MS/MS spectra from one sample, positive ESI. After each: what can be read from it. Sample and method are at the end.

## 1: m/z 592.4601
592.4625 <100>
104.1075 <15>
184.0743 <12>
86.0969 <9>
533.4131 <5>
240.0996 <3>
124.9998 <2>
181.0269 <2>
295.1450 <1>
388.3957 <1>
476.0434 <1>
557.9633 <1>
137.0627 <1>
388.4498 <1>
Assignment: Fragments with one fitting formula: 104.1075 C5H14NO+, 86.0969 C5H12N+. No confident formula. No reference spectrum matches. Elutes at 1002 s.

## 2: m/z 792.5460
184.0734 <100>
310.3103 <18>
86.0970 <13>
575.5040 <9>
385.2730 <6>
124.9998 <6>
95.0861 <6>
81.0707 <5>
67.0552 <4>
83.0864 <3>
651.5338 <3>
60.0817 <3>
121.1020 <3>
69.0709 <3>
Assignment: Fragments with one fitting formula: 95.0861 C7H11+, 86.0970 C5H12N+. No confident formula. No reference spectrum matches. Elutes at 996 s.

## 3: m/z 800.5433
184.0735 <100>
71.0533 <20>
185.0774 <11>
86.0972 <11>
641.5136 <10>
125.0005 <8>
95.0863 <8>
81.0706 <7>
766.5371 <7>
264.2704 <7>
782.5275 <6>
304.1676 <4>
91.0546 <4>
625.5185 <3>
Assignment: Ion formula probably C43H79NO10P+. Likely class: Glycerophospholipids. Elutes at 999 s.
Peaks:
81.0706 C6H9+
86.0972 C5H12N+
95.0863 C7H11+
125.0005 C2H6O4P+
264.2704 C18H34N+
641.5136 C34H74O8P+

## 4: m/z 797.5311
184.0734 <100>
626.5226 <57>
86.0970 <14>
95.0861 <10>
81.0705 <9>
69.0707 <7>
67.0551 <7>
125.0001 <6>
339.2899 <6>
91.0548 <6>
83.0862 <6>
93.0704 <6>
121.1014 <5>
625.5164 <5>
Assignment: Fragments with one fitting formula: 95.0861 C7H11+, 93.0704 C7H9+, 91.0548 C7H7+, 86.0970 C5H12N+, 83.0862 C6H11+, 81.0705 C6H9+, 69.0707 C5H9+, 67.0551 C5H7+. No confident formula. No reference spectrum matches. Elutes at 1002 s.

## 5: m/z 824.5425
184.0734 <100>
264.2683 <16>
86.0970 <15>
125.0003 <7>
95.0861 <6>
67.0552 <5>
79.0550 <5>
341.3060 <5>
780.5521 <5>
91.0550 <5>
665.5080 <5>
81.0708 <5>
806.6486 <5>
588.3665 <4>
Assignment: Ion formula probably C45H79NO10P+. Elutes at 998 s.
Peaks:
67.0552 C5H7+
79.0550 C6H7+
81.0708 C6H9+
86.0970 C5H12N+
91.0550 C7H7+
95.0861 C7H11+
125.0003 C2H6O4P+
341.3060 C21H41O3+
588.3665 C30H55NO8P+
665.5080 C43H70O3P+

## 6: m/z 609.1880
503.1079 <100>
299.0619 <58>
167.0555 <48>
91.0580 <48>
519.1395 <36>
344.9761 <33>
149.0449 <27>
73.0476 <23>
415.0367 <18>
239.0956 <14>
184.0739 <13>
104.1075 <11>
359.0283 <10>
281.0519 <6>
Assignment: Likely siloxane background ion. Elutes at 997 s.

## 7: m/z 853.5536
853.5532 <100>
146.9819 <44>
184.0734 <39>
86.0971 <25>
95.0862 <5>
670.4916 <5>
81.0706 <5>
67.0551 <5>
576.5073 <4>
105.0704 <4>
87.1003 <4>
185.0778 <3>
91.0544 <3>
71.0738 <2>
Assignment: Fragments with one fitting formula: 105.0704 C8H9+, 95.0862 C7H11+, 91.0544 C7H7+, 86.0971 C5H12N+, 81.0706 C6H9+, 67.0551 C5H7+. No confident formula. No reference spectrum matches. Elutes at 999 s.

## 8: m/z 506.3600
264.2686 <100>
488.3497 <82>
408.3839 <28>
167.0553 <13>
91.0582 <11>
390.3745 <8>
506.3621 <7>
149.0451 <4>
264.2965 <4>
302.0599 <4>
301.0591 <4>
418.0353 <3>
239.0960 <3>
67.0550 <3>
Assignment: Likely the lipid CerP 26:1;O2 (C26H52NO6P, [M+H]+). Elutes at 996 s.
Peaks:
264.2686 C18H34N+
408.3839 C26H50NO2+ loss of H3PO4
506.3621 precursor

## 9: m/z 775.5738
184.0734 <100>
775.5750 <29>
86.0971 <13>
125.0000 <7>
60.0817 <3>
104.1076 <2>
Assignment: C45H80N2O6P+; most likely C45H79N2O6P as [M+H]+. No structure assigned. Elutes at 993 s.
Peaks:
86.0971 C5H12N+
125.0000 C2H6O4P+
775.5750 precursor

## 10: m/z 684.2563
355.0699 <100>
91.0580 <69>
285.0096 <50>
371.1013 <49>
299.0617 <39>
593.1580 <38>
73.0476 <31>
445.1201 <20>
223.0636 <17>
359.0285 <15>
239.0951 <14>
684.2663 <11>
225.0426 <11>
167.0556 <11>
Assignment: Likely siloxane background ion. Elutes at 998 s.

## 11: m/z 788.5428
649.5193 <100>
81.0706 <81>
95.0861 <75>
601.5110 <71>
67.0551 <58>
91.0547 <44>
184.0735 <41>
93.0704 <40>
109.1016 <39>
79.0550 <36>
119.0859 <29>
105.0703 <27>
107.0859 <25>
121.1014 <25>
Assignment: C42H79NO10P+; most likely C42H78NO10P as [M+H]+. No structure assigned. Elutes at 1003 s.
Peaks:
67.0551 C5H7+
79.0550 C6H7+
81.0706 C6H9+
91.0547 C7H7+
93.0704 C7H9+
95.0861 C7H11+
105.0703 C8H9+
107.0859 C8H11+
109.1016 C8H13+
119.0859 C9H11+
121.1014 C9H13+
649.5193 C36H74O7P+

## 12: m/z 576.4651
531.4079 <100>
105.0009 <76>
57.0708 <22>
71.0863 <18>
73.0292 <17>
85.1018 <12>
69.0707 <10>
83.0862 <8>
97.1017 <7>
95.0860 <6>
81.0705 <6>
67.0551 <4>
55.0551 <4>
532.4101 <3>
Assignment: C32H66NO5S+; most likely C32H62O5S as [M+NH4]+. No structure assigned. Likely class: Carboxylic acids and derivatives. Elutes at 996 s.
Possible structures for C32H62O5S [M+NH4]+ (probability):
CCCCCCCCCCCCCCOC(=O)CCS(=O)CCC(=O)OCCCCCCCCCCCC (in silico), p=20%
none of these, p=80%
Peaks:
55.0551 C4H7+
57.0708 C4H9+
67.0551 C5H7+
69.0707 C5H9+
71.0863 C5H11+
73.0292 C3H5O2+
81.0705 C6H9+
83.0862 C6H11+
85.1018 C6H13+
95.0860 C7H11+
97.1017 C7H13+
105.0009 C3H5O2S+
531.4079 C30H59O5S+ loss of C2H7N

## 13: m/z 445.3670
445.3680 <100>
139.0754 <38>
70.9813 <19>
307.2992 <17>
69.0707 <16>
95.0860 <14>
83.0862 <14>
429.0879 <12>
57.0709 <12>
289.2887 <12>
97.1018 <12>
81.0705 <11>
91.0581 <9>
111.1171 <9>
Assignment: C29H49O3+; most likely C29H48O3 as [M+H]+. No structure assigned. Elutes at 1002 s.
Possible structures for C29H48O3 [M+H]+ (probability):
CCCCCCCCCCCCCCCCCCC=CC(=O)c1ccc(OC)c(OC)c1 (in silico), p=19%
none of these, p=81%
Peaks:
57.0709 C4H9+
69.0707 C5H9+
81.0705 C6H9+
83.0862 C6H11+
95.0860 C7H11+
97.1018 C7H13+
111.1171 C8H15+
139.0754 C8H11O2+
445.3680 precursor

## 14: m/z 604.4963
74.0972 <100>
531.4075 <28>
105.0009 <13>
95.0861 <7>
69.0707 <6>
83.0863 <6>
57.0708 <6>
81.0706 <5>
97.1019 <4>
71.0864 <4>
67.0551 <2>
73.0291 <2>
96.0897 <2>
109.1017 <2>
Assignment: Fragments with one fitting formula: 95.0861 C7H11+, 83.0863 C6H11+, 81.0706 C6H9+, 74.0972 C4H12N+, 69.0707 C5H9+. Candidate ion formulas, none certain: C34H70NO5S+, score 0.30. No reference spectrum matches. Elutes at 998 s.

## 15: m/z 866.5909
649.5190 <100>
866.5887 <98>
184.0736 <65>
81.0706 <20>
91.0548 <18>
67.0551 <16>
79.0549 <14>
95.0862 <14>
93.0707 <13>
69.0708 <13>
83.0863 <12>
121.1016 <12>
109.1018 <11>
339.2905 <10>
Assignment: Fragments with one fitting formula: 121.1016 C9H13+, 109.1018 C8H13+, 95.0862 C7H11+, 93.0707 C7H9+, 91.0548 C7H7+, 83.0863 C6H11+, 81.0706 C6H9+, 79.0549 C6H7+, 69.0708 C5H9+, 67.0551 C5H7+. No confident formula. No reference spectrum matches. Elutes at 994 s.

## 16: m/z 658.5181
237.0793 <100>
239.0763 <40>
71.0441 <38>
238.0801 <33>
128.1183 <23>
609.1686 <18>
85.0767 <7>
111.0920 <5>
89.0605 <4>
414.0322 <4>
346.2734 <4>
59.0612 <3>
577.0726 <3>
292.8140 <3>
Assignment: Fragments with one fitting formula: 128.1183 C6H14N3+, 85.0767 C4H9N2+. No confident formula. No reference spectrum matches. Elutes at 999 s.

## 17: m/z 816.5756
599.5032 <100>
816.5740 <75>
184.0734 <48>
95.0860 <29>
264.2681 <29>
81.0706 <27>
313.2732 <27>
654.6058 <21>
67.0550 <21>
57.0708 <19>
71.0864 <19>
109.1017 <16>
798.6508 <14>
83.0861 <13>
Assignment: Fragments with one fitting formula: 109.1017 C8H13+, 95.0860 C7H11+, 83.0861 C6H11+, 81.0706 C6H9+, 71.0864 C5H11+, 67.0550 C5H7+. No confident formula. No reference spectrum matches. Elutes at 996 s.

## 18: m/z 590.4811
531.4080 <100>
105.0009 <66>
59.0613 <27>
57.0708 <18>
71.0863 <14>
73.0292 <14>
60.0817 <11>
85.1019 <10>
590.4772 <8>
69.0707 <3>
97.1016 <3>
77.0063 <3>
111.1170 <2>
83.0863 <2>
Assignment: Fragments with one fitting formula: 85.1019 C6H13+, 73.0292 C3H5O2+, 71.0863 C5H11+, 60.0817 C3H10N+, 59.0613 C2H7N2+, 57.0708 C4H9+. Candidate ion formulas, none certain: C33H68NO5S+, score 0.21. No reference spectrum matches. Elutes at 997 s.

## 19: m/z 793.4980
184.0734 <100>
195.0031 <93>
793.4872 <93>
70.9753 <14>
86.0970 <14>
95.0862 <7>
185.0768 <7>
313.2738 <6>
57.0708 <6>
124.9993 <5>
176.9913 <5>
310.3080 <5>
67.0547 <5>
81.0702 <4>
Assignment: Fragments with one fitting formula: 95.0862 C7H11+, 86.0970 C5H12N+, 57.0708 C4H9+. No confident formula. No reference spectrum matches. Elutes at 997 s.

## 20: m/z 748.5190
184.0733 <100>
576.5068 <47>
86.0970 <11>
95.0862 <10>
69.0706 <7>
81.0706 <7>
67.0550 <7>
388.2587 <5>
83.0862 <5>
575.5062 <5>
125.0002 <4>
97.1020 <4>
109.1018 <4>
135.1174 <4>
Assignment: Fragments with one fitting formula: 95.0862 C7H11+, 86.0970 C5H12N+, 81.0706 C6H9+, 69.0706 C5H9+, 67.0550 C5H7+. No confident formula. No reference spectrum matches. Elutes at 994 s.

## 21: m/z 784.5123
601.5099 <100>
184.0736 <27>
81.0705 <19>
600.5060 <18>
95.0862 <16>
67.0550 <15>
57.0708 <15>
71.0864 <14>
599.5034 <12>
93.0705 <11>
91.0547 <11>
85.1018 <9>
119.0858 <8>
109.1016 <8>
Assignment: C42H75NO10P+; most likely C42H74NO10P as [M+H]+. No structure assigned. Likely class: Glycerophospholipids. Elutes at 994 s.
Peaks:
57.0708 C4H9+
67.0550 C5H7+
71.0864 C5H11+
81.0705 C6H9+
85.1018 C6H13+
91.0547 C7H7+
93.0705 C7H9+
95.0862 C7H11+
109.1016 C8H13+
119.0858 C9H11+
599.5034 C39H67O4+
601.5099 C38H67NO4+•

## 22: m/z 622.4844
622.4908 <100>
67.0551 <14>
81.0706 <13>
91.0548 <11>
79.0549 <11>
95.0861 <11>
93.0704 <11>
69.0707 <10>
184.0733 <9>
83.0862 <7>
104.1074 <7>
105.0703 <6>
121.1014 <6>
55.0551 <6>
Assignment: Fragments with one fitting formula: 121.1014 C9H13+, 105.0703 C8H9+, 104.1074 C5H14NO+, 95.0861 C7H11+, 93.0704 C7H9+, 91.0548 C7H7+, 83.0862 C6H11+, 81.0706 C6H9+, 79.0549 C6H7+, 69.0707 C5H9+, 67.0551 C5H7+. Candidate ion formulas, none certain: C40H64NO4+, score 0.31. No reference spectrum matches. Elutes at 1001 s.

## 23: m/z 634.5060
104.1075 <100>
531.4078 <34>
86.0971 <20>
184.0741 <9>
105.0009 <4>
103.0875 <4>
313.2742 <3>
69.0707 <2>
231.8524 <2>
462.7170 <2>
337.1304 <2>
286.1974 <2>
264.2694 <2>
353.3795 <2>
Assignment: Fragments with one fitting formula: 104.1075 C5H14NO+, 86.0971 C5H12N+. Candidate ion formulas, none certain: C35H72NO6S+, score 0.13. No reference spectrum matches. Elutes at 998 s.

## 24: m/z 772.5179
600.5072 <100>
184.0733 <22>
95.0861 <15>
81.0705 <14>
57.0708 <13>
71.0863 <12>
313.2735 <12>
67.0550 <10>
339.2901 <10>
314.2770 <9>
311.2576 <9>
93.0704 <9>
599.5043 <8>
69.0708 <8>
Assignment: Fragments with one fitting formula: 95.0861 C7H11+, 93.0704 C7H9+, 81.0705 C6H9+, 71.0863 C5H11+, 69.0708 C5H9+, 67.0550 C5H7+, 57.0708 C4H9+. No confident formula. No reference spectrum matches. Elutes at 995 s.

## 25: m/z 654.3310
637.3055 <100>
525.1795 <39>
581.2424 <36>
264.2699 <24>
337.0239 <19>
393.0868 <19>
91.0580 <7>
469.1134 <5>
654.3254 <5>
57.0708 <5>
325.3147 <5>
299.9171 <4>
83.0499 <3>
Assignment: Ion formula probably C33H54NO8P2+. Elutes at 998 s.
Peaks:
57.0708 C4H9+
264.2699 C18H34N+
337.0239 C11H15O8P2+
393.0868 C15H23O8P2+
637.3055 C33H51O8P2+ loss of NH3

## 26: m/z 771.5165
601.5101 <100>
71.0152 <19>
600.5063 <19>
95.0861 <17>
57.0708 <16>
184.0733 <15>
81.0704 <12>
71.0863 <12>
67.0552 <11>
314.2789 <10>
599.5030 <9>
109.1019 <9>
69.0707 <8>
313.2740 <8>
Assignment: The ion is C42H76O10P+. This scan alone may not settle the call. Elutes at 996 s.

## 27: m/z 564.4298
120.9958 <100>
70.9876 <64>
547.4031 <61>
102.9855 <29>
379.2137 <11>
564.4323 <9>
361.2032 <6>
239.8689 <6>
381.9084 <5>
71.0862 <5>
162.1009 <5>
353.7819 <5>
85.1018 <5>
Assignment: [M+NH4]+ of C30H58O6S; a weak lead is Propanoic acid, 3,3'-sulfonylbis-, didodecyl ester, CCCCCCCCCCCCOC(=O)CCS(=O)(=O)CCC(=O)OCCCCCCCCCCCC or something close to it. This scan alone may not settle the call. Elutes at 999 s.
Possible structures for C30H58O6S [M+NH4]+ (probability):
Propanoic acid, 3,3'-sulfonylbis-, didodecyl ester, CCCCCCCCCCCCOC(=O)CCS(=O)(=O)CCC(=O)OCCCCCCCCCCCC, p=55%
none of these, p=45%
Peaks:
71.0862 C5H11+
85.1018 C6H13+
102.9855 C3H3O2S+
120.9958 C3H5O3S+
547.4031 C30H59O6S+ loss of NH3
564.4323 precursor

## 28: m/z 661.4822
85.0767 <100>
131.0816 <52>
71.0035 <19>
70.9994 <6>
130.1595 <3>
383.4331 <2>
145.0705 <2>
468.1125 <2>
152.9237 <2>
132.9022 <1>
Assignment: Fragments with one fitting formula: 131.0816 C5H11N2O2+, 85.0767 C4H9N2+. No confident formula. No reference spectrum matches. Elutes at 998 s.

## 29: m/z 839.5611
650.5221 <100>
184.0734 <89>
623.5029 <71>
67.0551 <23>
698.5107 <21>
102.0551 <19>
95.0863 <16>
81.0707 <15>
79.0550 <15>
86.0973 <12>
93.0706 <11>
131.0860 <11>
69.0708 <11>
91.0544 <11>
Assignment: Fragments with one fitting formula: 131.0860 C10H11+, 102.0551 C4H8NO2+, 95.0863 C7H11+, 93.0706 C7H9+, 91.0544 C7H7+, 86.0973 C5H12N+, 81.0707 C6H9+, 79.0550 C6H7+, 69.0708 C5H9+, 67.0551 C5H7+. No confident formula. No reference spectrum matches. Elutes at 996 s.

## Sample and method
Sample origin: Mus musculus
Acquired on: Q Exactive
Preparation in this study: Mouse whole brain chloroform lipid extract diluted 3x; reverse phase LC, Q Exactive, positive electrospray, MS/MS with inclusion list at several collision energies.
Material: whole brain
Method: reverse phase LC, Q Exactive, positive mode
Extract: chloroform lipid extract, 3x diluted
Genotype: wild type
Project: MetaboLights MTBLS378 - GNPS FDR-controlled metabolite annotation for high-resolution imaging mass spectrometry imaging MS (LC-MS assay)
